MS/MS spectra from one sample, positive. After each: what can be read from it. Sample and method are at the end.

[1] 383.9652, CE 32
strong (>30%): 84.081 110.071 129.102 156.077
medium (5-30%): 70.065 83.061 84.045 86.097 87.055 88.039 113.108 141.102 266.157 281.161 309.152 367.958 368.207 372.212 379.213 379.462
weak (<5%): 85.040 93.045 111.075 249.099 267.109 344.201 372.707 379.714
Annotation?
By mass alone: 156.077 C6H10N3O2+, 141.102 C7H13N2O+, 129.102 C6H13N2O+, 113.108 C6H13N2+, 110.071 C5H8N3+, 88.039 C3H6NO2+, 87.055 C3H7N2O+, 86.097 C5H12N+, 84.081 C5H10N+, 84.045 C4H6NO+, 83.061 C4H7N2+, 70.065 C4H8N+. Possible markers: 110.071 (histidine immonium), 86.097 (leucine or isoleucine immonium), 84.081 (lysine or pipecolate immonium). The spectrum may be mixed. Elutes at 246 s.

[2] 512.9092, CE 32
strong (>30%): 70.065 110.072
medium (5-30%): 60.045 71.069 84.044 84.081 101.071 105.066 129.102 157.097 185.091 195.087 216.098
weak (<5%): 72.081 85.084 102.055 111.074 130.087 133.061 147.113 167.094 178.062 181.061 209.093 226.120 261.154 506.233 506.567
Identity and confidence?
By mass alone: 157.097 C7H13N2O2+, 129.102 C6H13N2O+, 110.072 C5H8N3+, 105.066 C3H9N2O2+, 101.071 C4H9N2O+, 84.081 C5H10N+, 84.044 C4H6NO+, 70.065 C4H8N+, 60.045 C2H6NO+. Possible markers: 110.072 (histidine immonium), 84.081 (lysine or pipecolate immonium), 70.065 (proline immonium). The spectrum may be mixed. Elutes at 264 s.

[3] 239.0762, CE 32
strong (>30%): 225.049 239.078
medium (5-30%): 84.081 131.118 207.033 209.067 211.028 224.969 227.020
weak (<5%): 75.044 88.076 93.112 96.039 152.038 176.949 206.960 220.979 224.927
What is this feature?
By mass alone: 88.076 C4H10NO+, 84.081 C5H10N+, 75.044 C3H7O2+. The spectrum may be mixed. Elutes at 250 s.

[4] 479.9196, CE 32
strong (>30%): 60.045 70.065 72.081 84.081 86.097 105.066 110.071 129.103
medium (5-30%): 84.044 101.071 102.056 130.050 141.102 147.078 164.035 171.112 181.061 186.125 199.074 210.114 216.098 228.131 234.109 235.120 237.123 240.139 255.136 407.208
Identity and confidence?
By mass alone: 141.102 C7H13N2O+, 130.050 C5H8NO3+, 129.103 C6H13N2O+, 110.071 C5H8N3+, 105.066 C3H9N2O2+, 102.056 C4H8NO2+, 101.071 C4H9N2O+, 86.097 C5H12N+, 84.081 C5H10N+, 84.044 C4H6NO+, 72.081 C4H10N+, 70.065 C4H8N+, 60.045 C2H6NO+. Possible markers: 110.071 (histidine immonium), 86.097 (leucine or isoleucine immonium), 84.081 (lysine or pipecolate immonium). The spectrum may be mixed. Elutes at 264 s.

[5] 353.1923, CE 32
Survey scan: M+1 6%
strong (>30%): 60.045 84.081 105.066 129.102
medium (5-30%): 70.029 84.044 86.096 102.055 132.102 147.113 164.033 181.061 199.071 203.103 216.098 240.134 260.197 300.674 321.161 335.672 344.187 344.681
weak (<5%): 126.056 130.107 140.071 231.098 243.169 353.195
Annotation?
Formula candidates: C14H29N2O8+ (64% of fragment height). By mass alone: 147.113 C6H15N2O2+, 132.102 C6H14NO2+, 129.102 C6H13N2O+, 105.066 C3H9N2O2+, 102.055 C4H8NO2+, 86.096 C5H12N+, 84.081 C5H10N+, 84.044 C4H6NO+, 70.029 C3H4NO+, 60.045 C2H6NO+. Possible markers: 86.096 (leucine or isoleucine immonium), 84.081 (lysine or pipecolate immonium). Elutes at 259 s.

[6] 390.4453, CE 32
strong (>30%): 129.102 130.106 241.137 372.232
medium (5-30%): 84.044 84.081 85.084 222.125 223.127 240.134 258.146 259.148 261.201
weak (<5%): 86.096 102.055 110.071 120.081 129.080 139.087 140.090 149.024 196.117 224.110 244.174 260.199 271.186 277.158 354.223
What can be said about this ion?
By mass alone: 129.102 C6H13N2O+, 84.081 C5H10N+, 84.044 C4H6NO+. Possible markers: 84.081 (lysine or pipecolate immonium). The spectrum may be mixed. Elutes at 237 s.

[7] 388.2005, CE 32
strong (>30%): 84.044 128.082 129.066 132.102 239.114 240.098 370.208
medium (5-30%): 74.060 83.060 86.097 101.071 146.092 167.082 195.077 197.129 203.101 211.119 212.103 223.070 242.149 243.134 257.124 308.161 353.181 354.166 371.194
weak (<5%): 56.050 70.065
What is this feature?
By mass alone: 167.082 C8H11N2O2+, 146.092 C5H12N3O2+, 132.102 C6H14NO2+, 129.066 C5H9N2O2+, 128.082 C5H10N3O+, 101.071 C4H9N2O+, 86.097 C5H12N+, 84.044 C4H6NO+, 83.060 C4H7N2+, 74.060 C3H8NO+. Possible markers: 86.097 (leucine or isoleucine immonium), 84.044 (glutamate or glutamine fragment). The spectrum may be mixed. Elutes at 262 s.

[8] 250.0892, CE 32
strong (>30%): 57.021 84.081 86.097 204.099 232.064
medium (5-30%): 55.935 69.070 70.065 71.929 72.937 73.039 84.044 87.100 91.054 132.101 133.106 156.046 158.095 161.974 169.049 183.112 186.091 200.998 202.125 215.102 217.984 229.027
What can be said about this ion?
By mass alone: 91.054 C7H7+, 86.097 C5H12N+, 84.081 C5H10N+, 84.044 C4H6NO+, 73.039 C2H5N2O+, 70.065 C4H8N+, 69.070 C5H9+. Possible markers: 86.097 (leucine or isoleucine immonium), 84.081 (lysine or pipecolate immonium). The spectrum may be mixed. Elutes at 236 s.

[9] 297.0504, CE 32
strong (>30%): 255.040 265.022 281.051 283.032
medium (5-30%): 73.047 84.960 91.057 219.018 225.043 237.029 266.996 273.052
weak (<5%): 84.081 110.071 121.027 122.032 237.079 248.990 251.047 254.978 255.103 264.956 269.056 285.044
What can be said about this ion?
Precursor loses C2H2O to 255.040. The spectrum may be mixed. Elutes at 259 s.

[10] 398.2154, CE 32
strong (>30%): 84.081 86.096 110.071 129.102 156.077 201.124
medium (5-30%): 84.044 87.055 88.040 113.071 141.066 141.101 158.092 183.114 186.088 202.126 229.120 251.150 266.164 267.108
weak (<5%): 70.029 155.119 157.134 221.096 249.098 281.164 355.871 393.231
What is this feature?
By mass alone: 156.077 C6H10N3O2+, 141.066 C6H9N2O2+, 129.102 C6H13N2O+, 113.071 C5H9N2O+, 110.071 C5H8N3+, 88.040 C3H6NO2+, 87.055 C3H7N2O+, 86.096 C5H12N+, 84.081 C5H10N+, 84.044 C4H6NO+. Possible markers: 110.071 (histidine immonium), 86.096 (leucine or isoleucine immonium), 84.081 (lysine or pipecolate immonium). The spectrum may be mixed. Elutes at 236 s.

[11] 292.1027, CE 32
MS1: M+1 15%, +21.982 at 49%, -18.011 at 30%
strong (>30%): 120.081 [C8H10N+] 210.075 246.097 [C10H16NO6+ loss of CH2O2]
medium (5-30%): 70.065 [C4H8N+] 112.075 [C6H10NO+] 132.957 161.962 173.960 186.076 [C8H12NO4+] 214.074 228.086 248.081 261.890 274.092 [C11H16NO7+ loss of H2O] 277.921
What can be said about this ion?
Best ion formula, uncertain: C11H18NO8+. Class: Carboxylic acids and derivatives. Elutes at 256 s.
Ranked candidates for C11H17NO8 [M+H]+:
  neodysiherbaine A, NC(CC1(C(=O)O)CC2OCC(O)C(O)C2O1)C(=O)O (0.13)
  something else (0.87)

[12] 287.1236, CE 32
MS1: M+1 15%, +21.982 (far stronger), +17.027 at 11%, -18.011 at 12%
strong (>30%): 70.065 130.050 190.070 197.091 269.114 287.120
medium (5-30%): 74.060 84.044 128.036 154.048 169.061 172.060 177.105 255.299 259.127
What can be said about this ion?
Precursor loses H2O to 269.114, C8H13NO5 to 84.044. By mass alone: 169.061 C7H9N2O3+, 130.050 C5H8NO3+, 84.044 C4H6NO+, 74.060 C3H8NO+, 70.065 C4H8N+. Possible markers: 70.065 (proline immonium). Elutes at 241 s.

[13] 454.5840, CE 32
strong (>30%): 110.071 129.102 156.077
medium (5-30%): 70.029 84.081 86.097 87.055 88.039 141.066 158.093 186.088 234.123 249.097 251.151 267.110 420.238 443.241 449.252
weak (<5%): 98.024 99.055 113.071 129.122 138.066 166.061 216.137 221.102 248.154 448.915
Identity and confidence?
By mass alone: 158.093 C6H12N3O2+, 156.077 C6H10N3O2+, 141.066 C6H9N2O2+, 129.102 C6H13N2O+, 110.071 C5H8N3+, 88.039 C3H6NO2+, 87.055 C3H7N2O+, 86.097 C5H12N+, 84.081 C5H10N+, 70.029 C3H4NO+. Possible markers: 110.071 (histidine immonium), 86.097 (leucine or isoleucine immonium), 84.081 (lysine or pipecolate immonium). The spectrum may be mixed. Elutes at 247 s.

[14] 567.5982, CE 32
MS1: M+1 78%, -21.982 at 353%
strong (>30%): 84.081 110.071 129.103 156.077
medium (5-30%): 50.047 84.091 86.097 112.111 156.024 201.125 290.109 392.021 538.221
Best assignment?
By mass alone: 156.077 C6H10N3O2+, 129.103 C6H13N2O+, 110.071 C5H8N3+, 86.097 C5H12N+, 84.081 C5H10N+. Possible markers: 110.071 (histidine immonium), 86.097 (leucine or isoleucine immonium), 84.081 (lysine or pipecolate immonium). Elutes at 246 s.

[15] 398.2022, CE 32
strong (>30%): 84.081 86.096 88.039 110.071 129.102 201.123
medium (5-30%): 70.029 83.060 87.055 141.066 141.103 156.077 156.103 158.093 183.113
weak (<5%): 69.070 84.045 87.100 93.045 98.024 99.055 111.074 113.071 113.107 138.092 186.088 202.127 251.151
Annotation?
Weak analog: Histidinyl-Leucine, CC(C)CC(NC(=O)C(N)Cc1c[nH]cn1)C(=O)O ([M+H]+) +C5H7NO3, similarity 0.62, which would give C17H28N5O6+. By mass alone: 158.093 C6H12N3O2+, 156.077 C6H10N3O2+, 141.103 C7H13N2O+, 141.066 C6H9N2O2+, 129.102 C6H13N2O+, 110.071 C5H8N3+, 88.039 C3H6NO2+, 87.055 C3H7N2O+, 86.096 C5H12N+, 84.081 C5H10N+, 83.060 C4H7N2+, 70.029 C3H4NO+. Possible markers: 110.071 (histidine immonium), 86.096 (leucine or isoleucine immonium), 84.081 (lysine or pipecolate immonium). The spectrum may be mixed. Elutes at 244 s.

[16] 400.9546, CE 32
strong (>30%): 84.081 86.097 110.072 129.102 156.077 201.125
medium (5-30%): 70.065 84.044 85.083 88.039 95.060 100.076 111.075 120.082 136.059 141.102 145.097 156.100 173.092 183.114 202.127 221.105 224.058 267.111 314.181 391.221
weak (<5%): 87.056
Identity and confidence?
By mass alone: 173.092 C7H13N2O3+, 156.077 C6H10N3O2+, 145.097 C6H13N2O2+, 141.102 C7H13N2O+, 129.102 C6H13N2O+, 110.072 C5H8N3+, 100.076 C5H10NO+, 95.060 C5H7N2+, 88.039 C3H6NO2+, 86.097 C5H12N+, 84.081 C5H10N+, 84.044 C4H6NO+, 70.065 C4H8N+. Possible markers: 110.072 (histidine immonium), 86.097 (leucine or isoleucine immonium), 84.081 (lysine or pipecolate immonium). Elutes at 246 s.

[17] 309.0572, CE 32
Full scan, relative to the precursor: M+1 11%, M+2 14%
strong (>30%): 116.071 [C5H10NO2+] 147.053 210.037 219.074
medium (5-30%): 70.065 [C4H8N+] 74.006 [C2H4NS+] 150.016 161.069 165.998 [C4H8NO2S2+] 178.995 [C4H7N2O2S2+] 191.042 191.080 200.038 [C8H10NO3S+] 207.075 217.063 [C8H13N2O3S+ loss of C2H4O2S] 218.868 240.047 248.052 279.094
What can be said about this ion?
Ion C10H17N2O5S2+, likely [M+H]+ of C10H16N2O5S2; structure open. Class: Carboxylic acids and derivatives. A better scan would help confirm this. Elutes at 240 s.
Ranked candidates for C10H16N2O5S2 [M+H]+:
  NC(CSSCC(=O)O)C(=O)N1CCCC1C(=O)O (in silico) (0.20)
  something else (0.80)

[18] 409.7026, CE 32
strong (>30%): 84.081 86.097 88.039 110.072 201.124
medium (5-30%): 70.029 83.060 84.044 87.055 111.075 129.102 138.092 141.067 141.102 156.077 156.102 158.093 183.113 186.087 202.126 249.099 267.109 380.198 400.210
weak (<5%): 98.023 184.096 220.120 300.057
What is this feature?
By mass alone: 156.102 C8H14NO2+, 156.077 C6H10N3O2+, 141.102 C7H13N2O+, 138.092 C8H12NO+, 129.102 C6H13N2O+, 110.072 C5H8N3+, 88.039 C3H6NO2+, 87.055 C3H7N2O+, 86.097 C5H12N+, 84.081 C5H10N+, 84.044 C4H6NO+, 83.060 C4H7N2+, 70.029 C3H4NO+. Possible markers: 110.072 (histidine immonium), 86.097 (leucine or isoleucine immonium), 84.081 (lysine or pipecolate immonium). The spectrum may be mixed. Elutes at 245 s.

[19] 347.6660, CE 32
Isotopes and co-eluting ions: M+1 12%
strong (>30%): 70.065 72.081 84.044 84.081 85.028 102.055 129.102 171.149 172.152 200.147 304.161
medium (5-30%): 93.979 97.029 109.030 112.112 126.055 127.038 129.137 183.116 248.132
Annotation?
By mass alone: 126.055 C6H8NO2+, 112.112 C7H14N+, 102.055 C4H8NO2+, 97.029 C5H5O2+, 85.028 C4H5O2+, 84.081 C5H10N+, 72.081 C4H10N+, 70.065 C4H8N+. Possible markers: 84.081 (lysine or pipecolate immonium), 70.065 (proline immonium). Elutes at 263 s.

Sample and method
Sample origin: Homo sapiens
Acquired on: Thermo Q Exactive HF-X Orbitrap
Study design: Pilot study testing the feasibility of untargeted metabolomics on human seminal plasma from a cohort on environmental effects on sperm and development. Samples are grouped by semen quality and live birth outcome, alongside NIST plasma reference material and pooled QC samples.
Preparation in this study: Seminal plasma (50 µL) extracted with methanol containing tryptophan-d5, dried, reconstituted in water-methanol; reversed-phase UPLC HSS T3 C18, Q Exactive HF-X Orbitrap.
Material: seminal plasma
Clinical group: normal semen quality
Birth outcome: Not-live birth
Sample: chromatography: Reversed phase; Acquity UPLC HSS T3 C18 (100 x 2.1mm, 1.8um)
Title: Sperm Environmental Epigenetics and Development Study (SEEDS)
